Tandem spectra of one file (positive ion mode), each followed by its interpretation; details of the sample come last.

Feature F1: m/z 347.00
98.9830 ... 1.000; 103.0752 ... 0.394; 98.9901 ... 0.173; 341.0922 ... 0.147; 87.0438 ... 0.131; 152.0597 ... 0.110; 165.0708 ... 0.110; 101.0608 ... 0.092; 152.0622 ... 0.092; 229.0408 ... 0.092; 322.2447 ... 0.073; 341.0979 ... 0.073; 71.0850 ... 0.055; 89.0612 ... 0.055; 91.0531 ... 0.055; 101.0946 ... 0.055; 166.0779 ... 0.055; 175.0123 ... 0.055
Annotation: Small ions: 103.0752 C5H11O2+, 87.0438 C4H7O2+. Formula: undetermined. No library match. Elutes at 12.4 min.

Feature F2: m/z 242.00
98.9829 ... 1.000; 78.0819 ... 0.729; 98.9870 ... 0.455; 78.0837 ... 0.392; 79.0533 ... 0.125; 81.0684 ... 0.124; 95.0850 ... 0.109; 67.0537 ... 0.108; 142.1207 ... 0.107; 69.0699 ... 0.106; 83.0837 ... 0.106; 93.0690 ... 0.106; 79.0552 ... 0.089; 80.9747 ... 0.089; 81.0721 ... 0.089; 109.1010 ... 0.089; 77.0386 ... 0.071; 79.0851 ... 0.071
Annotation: Formula: undetermined. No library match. Elutes at 12.4 min.

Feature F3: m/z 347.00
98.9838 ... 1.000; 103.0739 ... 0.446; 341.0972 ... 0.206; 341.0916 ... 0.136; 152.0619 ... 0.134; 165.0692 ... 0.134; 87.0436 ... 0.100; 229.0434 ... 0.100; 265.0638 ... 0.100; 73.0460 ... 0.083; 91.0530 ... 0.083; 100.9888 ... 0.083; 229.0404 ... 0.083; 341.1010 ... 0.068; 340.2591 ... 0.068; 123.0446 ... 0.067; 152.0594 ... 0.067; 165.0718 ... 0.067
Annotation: Small ions: 123.0446 C7H7O2+. Formula: undetermined. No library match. Elutes at 12.4 min.

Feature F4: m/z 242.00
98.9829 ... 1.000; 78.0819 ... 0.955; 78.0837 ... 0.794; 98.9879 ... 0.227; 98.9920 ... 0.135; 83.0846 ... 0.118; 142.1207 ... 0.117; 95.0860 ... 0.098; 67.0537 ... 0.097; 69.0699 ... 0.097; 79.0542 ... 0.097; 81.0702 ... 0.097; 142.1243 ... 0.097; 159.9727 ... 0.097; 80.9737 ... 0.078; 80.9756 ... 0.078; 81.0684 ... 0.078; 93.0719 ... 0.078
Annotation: Formula: undetermined. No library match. Elutes at 12.4 min.

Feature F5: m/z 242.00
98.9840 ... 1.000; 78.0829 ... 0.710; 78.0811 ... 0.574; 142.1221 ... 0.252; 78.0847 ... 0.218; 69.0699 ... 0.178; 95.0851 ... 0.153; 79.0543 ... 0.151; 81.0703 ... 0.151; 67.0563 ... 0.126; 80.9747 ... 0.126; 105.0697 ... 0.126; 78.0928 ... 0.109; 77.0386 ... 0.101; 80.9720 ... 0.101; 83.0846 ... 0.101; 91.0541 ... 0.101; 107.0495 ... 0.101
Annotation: Formula: undetermined. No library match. Elutes at 12.4 min.

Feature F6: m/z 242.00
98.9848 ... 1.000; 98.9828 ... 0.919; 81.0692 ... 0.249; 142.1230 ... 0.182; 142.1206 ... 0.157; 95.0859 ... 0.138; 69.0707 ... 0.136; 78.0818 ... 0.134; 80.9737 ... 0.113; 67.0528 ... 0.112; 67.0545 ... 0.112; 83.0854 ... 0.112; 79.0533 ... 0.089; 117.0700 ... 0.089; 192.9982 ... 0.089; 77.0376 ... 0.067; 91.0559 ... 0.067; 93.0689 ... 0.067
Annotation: Formula: undetermined. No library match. Elutes at 12.5 min.

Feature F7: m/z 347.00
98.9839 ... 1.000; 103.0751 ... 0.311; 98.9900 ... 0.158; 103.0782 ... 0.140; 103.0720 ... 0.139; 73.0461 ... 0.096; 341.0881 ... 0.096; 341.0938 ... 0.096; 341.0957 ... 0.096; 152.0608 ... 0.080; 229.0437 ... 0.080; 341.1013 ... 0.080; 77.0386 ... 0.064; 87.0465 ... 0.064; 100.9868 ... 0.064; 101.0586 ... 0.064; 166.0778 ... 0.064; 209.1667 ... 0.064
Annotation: Small ions: 103.0751 C5H11O2+, 77.0386 C6H5+. Formula: undetermined. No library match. Elutes at 12.5 min.

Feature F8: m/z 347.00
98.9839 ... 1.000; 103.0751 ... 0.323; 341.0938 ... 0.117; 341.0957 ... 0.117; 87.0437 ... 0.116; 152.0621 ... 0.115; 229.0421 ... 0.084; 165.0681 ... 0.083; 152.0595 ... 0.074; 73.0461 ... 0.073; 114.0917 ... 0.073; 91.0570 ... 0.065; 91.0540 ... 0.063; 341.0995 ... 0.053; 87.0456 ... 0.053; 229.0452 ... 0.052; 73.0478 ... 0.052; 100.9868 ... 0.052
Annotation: Small ions: 114.0917 C6H12NO+, 103.0751 C5H11O2+, 91.0540 C7H7+, 87.0437 C4H7O2+. Formula: undetermined. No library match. Elutes at 12.5 min.

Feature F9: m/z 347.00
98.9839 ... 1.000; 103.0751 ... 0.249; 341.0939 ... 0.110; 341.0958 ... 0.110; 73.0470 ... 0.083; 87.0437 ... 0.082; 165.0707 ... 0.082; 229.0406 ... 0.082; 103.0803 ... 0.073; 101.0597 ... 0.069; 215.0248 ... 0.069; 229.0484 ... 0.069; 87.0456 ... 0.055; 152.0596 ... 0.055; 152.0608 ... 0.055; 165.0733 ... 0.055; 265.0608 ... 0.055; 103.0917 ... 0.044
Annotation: Small ions: 103.0751 C5H11O2+, 101.0597 C5H9O2+, 87.0437 C4H7O2+. Formula: undetermined. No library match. Elutes at 12.4 min.

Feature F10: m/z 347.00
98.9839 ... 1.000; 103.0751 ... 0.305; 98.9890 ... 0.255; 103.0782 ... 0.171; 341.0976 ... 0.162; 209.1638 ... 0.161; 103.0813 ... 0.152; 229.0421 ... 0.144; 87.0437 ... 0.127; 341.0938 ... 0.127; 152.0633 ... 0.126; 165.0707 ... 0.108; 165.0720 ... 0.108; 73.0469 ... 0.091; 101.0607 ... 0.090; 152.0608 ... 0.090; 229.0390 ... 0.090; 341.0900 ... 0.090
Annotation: Small ions: 103.0751 C5H11O2+, 87.0437 C4H7O2+. Formula: undetermined. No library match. Elutes at 12.5 min.

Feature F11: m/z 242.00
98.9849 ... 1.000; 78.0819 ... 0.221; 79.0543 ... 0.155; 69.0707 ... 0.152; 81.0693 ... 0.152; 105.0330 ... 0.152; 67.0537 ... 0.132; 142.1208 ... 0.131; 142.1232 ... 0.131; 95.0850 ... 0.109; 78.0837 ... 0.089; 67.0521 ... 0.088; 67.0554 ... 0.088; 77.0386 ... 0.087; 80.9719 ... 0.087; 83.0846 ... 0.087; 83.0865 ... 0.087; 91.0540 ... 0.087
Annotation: Formula: undetermined. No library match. Elutes at 12.5 min.

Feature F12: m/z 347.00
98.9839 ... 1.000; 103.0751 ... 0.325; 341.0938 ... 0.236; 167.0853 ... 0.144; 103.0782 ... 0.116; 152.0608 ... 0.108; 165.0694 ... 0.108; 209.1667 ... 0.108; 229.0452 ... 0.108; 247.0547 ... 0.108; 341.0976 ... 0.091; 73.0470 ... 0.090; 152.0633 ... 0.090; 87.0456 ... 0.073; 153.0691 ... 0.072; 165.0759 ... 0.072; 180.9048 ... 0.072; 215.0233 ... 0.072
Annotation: Small ions: 103.0751 C5H11O2+. Formula: undetermined. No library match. Elutes at 12.4 min.

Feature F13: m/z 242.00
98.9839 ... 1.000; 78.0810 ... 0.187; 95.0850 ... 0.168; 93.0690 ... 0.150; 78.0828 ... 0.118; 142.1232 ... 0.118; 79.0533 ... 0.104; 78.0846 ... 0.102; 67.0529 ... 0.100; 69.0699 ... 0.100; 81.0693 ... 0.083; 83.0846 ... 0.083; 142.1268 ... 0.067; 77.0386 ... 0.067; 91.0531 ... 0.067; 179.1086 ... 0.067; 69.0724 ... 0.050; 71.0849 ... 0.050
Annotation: Formula: undetermined. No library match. Elutes at 12.5 min.

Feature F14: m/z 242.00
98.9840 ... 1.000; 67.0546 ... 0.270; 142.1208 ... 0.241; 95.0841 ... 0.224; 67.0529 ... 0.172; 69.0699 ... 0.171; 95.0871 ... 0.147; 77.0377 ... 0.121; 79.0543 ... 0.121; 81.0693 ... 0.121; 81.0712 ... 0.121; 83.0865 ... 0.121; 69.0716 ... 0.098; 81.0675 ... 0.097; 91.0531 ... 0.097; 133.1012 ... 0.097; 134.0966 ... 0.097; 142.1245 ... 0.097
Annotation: Formula: undetermined. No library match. Elutes at 12.5 min.

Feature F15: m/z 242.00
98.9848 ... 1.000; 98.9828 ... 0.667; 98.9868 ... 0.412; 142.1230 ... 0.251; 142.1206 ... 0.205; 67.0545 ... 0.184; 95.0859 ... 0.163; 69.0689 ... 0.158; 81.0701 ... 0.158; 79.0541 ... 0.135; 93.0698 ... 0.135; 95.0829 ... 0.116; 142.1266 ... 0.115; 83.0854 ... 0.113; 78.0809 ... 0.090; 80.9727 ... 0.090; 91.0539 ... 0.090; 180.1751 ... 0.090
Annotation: Formula: undetermined. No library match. Elutes at 12.5 min.

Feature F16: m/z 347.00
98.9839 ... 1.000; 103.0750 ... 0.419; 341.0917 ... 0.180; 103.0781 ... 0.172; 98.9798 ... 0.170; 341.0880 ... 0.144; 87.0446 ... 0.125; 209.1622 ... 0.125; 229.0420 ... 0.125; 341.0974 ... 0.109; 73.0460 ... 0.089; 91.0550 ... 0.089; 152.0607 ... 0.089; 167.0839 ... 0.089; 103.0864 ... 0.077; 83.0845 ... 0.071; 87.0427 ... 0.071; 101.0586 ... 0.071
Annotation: Small ions: 103.0864 C4H11N2O+, 103.0750 C5H11O2+, 87.0446 C4H7O2+. Formula: undetermined. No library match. Elutes at 12.4 min.

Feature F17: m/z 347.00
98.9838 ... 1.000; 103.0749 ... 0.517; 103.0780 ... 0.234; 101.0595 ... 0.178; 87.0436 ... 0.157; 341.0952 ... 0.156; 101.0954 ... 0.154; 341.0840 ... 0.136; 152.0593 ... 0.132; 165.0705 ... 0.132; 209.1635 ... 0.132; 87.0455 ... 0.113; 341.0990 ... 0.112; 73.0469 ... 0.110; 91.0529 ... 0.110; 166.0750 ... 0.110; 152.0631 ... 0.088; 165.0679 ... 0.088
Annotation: Small ions: 101.0595 C5H9O2+. Formula: undetermined. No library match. Elutes at 12.4 min.

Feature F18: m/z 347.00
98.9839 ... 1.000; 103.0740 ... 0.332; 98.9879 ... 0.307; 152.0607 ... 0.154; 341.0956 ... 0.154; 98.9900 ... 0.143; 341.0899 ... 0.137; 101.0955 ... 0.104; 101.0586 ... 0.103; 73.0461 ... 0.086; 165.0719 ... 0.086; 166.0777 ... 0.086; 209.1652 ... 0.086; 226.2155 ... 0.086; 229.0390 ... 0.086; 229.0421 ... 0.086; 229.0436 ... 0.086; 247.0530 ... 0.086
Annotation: Formula: undetermined. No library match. Elutes at 12.4 min.

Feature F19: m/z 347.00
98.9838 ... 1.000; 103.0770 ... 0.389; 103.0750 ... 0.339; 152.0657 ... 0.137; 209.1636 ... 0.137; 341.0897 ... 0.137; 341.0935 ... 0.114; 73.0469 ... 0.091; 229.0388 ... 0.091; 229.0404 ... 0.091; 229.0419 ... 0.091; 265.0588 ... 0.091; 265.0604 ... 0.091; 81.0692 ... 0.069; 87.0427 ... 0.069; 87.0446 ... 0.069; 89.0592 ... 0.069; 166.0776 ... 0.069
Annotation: Small ions: 103.0750 C5H11O2+, 87.0446 C4H7O2+. Formula: undetermined. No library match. Elutes at 12.5 min.

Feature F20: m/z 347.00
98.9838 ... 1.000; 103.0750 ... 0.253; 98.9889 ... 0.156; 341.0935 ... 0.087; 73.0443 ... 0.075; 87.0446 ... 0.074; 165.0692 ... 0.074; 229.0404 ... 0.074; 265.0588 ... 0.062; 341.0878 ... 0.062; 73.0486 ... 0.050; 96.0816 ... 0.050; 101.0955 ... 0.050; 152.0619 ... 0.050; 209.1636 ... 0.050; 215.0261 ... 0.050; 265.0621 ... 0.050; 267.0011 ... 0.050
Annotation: Small ions: 103.0750 C5H11O2+, 87.0446 C4H7O2+. Formula: undetermined. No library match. Elutes at 12.4 min.

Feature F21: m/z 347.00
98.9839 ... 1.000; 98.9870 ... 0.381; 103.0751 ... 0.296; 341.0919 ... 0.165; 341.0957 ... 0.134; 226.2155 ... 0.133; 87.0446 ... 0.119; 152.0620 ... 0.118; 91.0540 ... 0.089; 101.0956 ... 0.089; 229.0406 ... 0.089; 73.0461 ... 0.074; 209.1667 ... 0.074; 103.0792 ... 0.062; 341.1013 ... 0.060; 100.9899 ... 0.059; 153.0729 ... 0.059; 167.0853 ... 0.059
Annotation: Small ions: 103.0751 C5H11O2+, 91.0540 C7H7+. Formula: undetermined. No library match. Elutes at 12.4 min.

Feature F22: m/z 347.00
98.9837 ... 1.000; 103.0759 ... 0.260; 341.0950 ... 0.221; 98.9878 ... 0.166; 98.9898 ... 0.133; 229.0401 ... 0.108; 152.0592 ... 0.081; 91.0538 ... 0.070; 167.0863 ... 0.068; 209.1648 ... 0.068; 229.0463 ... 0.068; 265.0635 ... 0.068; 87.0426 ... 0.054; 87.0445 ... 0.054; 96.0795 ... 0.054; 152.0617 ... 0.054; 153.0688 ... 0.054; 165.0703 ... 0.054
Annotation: Small ions: 103.0759 C5H11O2+, 91.0538 C7H7+, 87.0445 C4H7O2+. Formula: undetermined. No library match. Elutes at 12.4 min.

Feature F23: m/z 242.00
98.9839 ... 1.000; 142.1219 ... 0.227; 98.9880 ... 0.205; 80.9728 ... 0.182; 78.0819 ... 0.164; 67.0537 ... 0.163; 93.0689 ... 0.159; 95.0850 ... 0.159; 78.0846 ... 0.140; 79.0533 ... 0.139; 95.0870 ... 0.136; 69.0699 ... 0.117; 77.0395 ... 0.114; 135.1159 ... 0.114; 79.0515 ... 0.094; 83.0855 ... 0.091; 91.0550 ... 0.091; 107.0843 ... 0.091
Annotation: Formula: undetermined. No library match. Elutes at 12.5 min.

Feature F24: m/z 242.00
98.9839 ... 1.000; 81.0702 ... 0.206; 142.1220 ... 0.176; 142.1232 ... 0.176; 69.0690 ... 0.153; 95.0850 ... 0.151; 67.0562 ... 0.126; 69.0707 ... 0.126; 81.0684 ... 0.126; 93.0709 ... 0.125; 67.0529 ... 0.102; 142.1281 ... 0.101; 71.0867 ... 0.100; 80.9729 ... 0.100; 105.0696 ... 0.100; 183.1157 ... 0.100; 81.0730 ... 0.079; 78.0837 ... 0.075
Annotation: Formula: undetermined. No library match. Elutes at 12.5 min.

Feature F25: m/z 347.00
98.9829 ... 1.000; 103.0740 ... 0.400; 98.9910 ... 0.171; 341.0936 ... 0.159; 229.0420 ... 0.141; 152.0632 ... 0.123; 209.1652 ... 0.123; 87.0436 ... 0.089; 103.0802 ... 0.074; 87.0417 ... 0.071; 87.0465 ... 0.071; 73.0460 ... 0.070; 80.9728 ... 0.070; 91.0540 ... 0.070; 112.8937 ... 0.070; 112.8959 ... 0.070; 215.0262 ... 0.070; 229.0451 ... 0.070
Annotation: Small ions: 91.0540 C7H7+, 87.0436 C4H7O2+. Formula: undetermined. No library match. Elutes at 12.3 min.

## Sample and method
This injection: run type: blank; method: pre-defined method, reversed-phase LC-HRMS
Repository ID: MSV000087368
